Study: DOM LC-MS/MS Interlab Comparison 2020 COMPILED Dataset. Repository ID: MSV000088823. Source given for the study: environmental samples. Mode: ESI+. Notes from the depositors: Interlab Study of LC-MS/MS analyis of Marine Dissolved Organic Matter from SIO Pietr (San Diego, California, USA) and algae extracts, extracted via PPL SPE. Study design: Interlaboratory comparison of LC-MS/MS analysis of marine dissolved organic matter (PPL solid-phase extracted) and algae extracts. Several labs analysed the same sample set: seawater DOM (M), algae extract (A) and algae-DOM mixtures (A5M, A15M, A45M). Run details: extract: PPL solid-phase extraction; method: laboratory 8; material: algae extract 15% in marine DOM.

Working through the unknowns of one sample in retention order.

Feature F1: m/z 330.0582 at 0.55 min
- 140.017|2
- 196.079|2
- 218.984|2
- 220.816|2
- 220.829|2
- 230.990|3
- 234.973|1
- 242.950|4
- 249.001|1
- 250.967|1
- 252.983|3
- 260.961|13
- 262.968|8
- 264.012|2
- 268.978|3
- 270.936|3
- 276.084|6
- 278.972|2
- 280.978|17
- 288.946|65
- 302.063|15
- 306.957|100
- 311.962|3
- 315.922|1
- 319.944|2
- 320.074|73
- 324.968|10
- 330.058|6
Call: Likely inorganic or metal-containing ion.

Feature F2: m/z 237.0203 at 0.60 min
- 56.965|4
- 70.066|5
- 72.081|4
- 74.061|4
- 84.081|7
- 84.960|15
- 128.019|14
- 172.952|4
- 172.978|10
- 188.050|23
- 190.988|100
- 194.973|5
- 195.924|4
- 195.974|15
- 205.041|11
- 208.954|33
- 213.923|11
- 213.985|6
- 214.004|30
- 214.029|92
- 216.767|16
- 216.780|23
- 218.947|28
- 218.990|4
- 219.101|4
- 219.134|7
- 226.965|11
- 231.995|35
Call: Unassigned.

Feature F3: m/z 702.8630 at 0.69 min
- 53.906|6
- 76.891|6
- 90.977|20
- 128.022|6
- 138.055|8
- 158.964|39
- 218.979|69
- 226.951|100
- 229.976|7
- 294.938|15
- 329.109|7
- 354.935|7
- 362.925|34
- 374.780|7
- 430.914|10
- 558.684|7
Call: Likely salt cluster ion: C7H14O21P2Na9+.

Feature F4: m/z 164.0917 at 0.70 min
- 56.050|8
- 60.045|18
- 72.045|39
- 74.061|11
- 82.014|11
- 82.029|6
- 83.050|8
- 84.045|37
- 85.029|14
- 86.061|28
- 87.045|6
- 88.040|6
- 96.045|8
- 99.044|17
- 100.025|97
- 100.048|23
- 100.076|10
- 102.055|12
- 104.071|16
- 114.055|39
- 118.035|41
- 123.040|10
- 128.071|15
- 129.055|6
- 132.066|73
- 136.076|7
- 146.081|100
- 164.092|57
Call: Neutral losses: H2O to 146.081, CH4O to 132.066, 2 H2O to 128.071, C2H4O2 to 104.071. Fragments with one fitting formula: 146.081 C6H12NO3+, 132.066 C5H10NO3+, 104.071 C4H10NO2+, 102.055 C4H8NO2+, 100.076 C5H10NO+, 88.040 C3H6NO2+, 87.045 C4H7O2+, 86.061 C4H8NO+.

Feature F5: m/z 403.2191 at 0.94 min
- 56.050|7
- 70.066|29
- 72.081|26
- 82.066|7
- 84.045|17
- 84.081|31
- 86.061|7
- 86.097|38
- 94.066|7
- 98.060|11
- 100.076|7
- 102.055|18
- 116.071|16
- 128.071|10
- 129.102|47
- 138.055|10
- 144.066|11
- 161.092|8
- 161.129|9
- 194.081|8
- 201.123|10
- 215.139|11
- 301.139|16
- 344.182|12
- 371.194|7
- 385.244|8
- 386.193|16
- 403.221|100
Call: Neutral losses: NH3 to 386.193, CH4O to 371.194. Candidate ion formulas, none certain: C17H31N4O7+ 0.61. If right, neutral C17H30N4O7, [M+H]+. Assuming C17H31N4O7+: main product ions: 386.193 C17H28N3O7+, 371.194 C16H27N4O6+, 344.182 C15H26N3O6+, 301.139 C13H21N2O6+, 215.139 C10H19N2O3+, 201.123 C9H17N2O3+, 194.081 C10H12NO3+, 161.129 C7H17N2O2+, 161.092 C6H13N2O3+, 144.066 C6H10NO3+, 138.055 C7H8NO2+, 129.102 C6H13N2O+, 128.071 C6H10NO2+, 116.071 C5H10NO2+, 102.055 C4H8NO2+, 100.076 C5H10NO+, 98.060 C5H8NO+, 94.066 C6H8N+, 86.097 C5H12N+, 86.061 C4H8NO+, 84.081 C5H10N+, 84.045 C4H6NO+, 82.066 C5H8N+, 72.081 C4H10N+, 70.066 C4H8N+, 56.050 C3H6N+.

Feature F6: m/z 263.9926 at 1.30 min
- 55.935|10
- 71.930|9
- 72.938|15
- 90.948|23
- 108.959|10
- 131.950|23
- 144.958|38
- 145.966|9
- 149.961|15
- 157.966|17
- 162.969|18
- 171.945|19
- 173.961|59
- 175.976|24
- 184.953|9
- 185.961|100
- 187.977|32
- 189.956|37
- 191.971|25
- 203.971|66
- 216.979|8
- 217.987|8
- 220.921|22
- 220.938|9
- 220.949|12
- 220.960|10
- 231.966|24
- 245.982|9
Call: Likely inorganic or metal-containing ion.

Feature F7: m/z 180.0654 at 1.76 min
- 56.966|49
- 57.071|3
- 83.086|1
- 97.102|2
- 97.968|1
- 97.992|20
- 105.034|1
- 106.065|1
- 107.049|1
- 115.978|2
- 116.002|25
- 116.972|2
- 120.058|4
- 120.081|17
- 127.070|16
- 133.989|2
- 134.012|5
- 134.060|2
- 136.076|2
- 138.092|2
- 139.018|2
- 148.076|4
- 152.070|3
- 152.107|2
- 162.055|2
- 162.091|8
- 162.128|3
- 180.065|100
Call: Ion formula probably C9H10NO3+. The call may need more than this one scan.

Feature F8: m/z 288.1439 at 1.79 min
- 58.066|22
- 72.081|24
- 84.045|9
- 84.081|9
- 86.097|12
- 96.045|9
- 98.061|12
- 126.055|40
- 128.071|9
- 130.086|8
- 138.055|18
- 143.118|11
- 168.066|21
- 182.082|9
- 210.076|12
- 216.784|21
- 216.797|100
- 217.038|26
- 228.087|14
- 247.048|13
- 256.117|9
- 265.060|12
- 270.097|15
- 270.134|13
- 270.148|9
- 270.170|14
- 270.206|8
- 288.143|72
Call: Ion formula probably C13H22NO6+. Another ion of the same compound would help confirm this.

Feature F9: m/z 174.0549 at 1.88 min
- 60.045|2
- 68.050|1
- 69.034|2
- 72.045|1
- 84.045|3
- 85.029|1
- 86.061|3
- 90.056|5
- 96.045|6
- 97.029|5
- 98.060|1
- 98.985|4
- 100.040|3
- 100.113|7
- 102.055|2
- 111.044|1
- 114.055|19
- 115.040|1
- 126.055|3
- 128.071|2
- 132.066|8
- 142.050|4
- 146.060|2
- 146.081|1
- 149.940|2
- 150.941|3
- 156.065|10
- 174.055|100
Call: Ion formula C10H8NO2+; adduct and structure open.

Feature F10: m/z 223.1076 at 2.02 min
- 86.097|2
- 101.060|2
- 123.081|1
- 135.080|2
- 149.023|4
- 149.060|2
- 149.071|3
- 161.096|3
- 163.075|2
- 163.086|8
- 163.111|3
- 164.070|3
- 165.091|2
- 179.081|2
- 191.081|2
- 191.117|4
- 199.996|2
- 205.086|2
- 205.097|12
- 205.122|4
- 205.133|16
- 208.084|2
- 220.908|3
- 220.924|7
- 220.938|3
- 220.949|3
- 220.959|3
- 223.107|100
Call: C11H15N2O3+; most likely C11H14N2O3 as [M+H]+. No structure assigned.

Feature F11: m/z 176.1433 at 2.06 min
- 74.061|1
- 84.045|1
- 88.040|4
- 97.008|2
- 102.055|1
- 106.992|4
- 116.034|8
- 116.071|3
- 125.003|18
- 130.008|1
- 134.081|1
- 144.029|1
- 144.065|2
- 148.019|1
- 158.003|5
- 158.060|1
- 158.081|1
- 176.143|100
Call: Ion formula probably C12H18N+. Another ion of the same compound would help confirm this.

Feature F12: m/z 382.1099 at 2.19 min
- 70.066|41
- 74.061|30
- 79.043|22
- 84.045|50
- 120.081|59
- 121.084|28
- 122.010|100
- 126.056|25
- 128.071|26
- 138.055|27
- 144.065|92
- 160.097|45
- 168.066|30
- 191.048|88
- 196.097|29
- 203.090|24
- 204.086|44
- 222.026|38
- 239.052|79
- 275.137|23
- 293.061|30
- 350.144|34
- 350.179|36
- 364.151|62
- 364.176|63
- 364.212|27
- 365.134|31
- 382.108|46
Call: Fragments with one fitting formula: 168.066 C8H10NO3+, 144.065 C6H10NO3+, 138.055 C7H8NO2+, 128.071 C6H10NO2+, 120.081 C8H10N+, 84.045 C4H6NO+.

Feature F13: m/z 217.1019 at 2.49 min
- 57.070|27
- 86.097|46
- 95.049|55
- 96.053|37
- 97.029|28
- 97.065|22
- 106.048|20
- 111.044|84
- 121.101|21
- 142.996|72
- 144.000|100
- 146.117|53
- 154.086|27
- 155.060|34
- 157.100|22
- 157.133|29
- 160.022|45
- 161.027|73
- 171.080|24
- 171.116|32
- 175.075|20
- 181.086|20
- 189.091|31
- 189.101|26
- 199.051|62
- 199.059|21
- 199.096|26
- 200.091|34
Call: Fragments with one fitting formula: 111.044 C6H7O2+, 97.065 C6H9O+, 97.029 C5H5O2+, 95.049 C6H7O+, 86.097 C5H12N+.

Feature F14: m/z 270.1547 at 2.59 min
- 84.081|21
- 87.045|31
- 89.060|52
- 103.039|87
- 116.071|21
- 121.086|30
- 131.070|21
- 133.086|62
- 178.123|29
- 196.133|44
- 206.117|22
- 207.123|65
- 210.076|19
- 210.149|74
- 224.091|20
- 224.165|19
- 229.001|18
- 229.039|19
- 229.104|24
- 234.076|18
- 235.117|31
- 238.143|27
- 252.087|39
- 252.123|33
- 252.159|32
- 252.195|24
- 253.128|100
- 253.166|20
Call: Ion formula probably C10H24NO7+.

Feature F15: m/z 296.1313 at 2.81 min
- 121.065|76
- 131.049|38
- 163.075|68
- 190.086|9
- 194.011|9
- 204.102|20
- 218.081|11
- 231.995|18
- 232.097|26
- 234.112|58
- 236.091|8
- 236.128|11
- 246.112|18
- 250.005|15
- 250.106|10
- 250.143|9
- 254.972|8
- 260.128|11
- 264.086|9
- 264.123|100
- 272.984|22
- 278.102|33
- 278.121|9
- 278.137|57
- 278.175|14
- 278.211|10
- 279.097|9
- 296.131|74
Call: Fragments with one fitting formula: 121.065 C8H9O+.

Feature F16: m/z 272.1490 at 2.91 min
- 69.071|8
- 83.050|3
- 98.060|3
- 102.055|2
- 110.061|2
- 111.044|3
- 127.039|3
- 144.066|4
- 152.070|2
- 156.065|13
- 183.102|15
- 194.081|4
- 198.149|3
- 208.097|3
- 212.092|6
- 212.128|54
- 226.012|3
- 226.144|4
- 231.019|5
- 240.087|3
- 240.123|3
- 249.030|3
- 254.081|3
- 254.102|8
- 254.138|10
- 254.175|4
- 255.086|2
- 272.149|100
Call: C13H22NO5+; most likely C13H21NO5 as [M+H]+. No structure assigned.
Assigned peaks: 69.071 C5H9+; 83.050 C5H7O+; 98.060 C5H8NO+; 102.055 C4H8NO2+; 110.061 C6H8NO+; 111.044 C6H7O2+; 127.039 C6H7O3+; 144.066 C6H10NO3+; 152.070 C8H10NO2+; 156.065 C7H10NO3+; 183.102 C10H15O3+ loss of C3H7NO2; 194.081 C10H12NO3+ loss of C3H10O2; 198.149 C11H20NO2+ loss of C2H2O3; 208.097 C11H14NO3+ loss of C2H8O2; 212.092 C10H14NO4+ loss of C3H8O; 212.128 C11H18NO3+ loss of C2H4O2; 226.144 C12H20NO3+ loss of CH2O2; 240.123 C12H18NO4+ loss of CH4O; 272.149 C13H22NO5+ (precursor)

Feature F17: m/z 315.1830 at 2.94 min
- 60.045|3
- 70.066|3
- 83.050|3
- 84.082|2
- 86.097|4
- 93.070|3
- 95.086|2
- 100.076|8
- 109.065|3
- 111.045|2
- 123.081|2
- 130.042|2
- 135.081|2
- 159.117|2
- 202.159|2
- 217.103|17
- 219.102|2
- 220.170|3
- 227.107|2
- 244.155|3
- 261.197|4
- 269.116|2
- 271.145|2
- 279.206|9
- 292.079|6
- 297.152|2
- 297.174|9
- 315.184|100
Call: Neutral losses: H2O to 297.174, HCl to 279.206. Fragments with one fitting formula: 159.117 C12H15+, 135.081 C9H11O+, 123.081 C8H11O+, 111.045 C6H7O2+, 109.065 C7H9O+, 100.076 C5H10NO+, 95.086 C7H11+, 93.070 C7H9+, 83.050 C5H7O+.

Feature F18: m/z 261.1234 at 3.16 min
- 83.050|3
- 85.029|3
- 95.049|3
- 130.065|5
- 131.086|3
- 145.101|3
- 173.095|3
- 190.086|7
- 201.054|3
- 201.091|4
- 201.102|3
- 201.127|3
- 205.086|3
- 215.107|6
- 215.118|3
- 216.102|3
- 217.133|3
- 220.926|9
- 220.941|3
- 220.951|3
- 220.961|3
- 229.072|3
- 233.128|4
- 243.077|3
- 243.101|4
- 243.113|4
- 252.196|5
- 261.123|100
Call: Ion formula probably C14H17N2O3+.
Assigned peaks: 83.050 C5H7O+; 85.029 C4H5O2+; 95.049 C6H7O+; 130.065 C9H8N+; 131.086 C10H11+; 145.101 C11H13+; 190.086 C11H12NO2+ loss of C3H5NO; 201.054 C12H9O3+ loss of C2H8N2; 201.091 C13H13O2+ loss of CH4N2O; 205.086 C12H13O3+ loss of C2H4N2; 215.118 C13H15N2O+ loss of CH2O2; 216.102 C13H14NO2+ loss of CH3NO; 217.133 C13H17N2O+ loss of CO2; 233.128 C13H17N2O2+ loss of CO; 243.113 C14H15N2O2+ loss of H2O; 261.123 C14H17N2O3+ (precursor)

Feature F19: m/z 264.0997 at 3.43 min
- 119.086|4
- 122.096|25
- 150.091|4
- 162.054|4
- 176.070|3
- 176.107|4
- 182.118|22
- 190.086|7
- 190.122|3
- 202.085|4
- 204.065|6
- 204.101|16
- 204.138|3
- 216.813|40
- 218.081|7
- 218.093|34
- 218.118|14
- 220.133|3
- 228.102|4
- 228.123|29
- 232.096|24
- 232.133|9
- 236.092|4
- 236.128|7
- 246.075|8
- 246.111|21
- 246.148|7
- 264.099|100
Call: Neutral losses: HCl to 228.123. Fragments with one fitting formula: 150.091 C9H12NO+, 122.096 C8H12N+, 119.086 C9H11+.
